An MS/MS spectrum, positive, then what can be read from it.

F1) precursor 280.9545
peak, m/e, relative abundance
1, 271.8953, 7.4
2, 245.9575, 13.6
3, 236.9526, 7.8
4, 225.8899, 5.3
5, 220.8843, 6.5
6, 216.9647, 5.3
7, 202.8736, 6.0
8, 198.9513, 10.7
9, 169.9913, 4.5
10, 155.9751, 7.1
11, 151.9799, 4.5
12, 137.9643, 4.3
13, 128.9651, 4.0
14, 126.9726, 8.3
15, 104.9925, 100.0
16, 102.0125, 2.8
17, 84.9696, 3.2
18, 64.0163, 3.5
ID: Likely inorganic or metal-containing ion. RT = 14.0 min

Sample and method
Source: Bifidobacterium longum subsp. infantis
Instrument: Q Exactive
Preparation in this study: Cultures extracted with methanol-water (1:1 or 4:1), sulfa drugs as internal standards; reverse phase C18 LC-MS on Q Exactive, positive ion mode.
Run details: method: reverse phase C18, positive mode, Q Exactive; time: 120 h; setting: anaerobic; medium: PBS 1x enriched with chemical compounds; material: bacterial culture; extract: methanol-water 4:1
Data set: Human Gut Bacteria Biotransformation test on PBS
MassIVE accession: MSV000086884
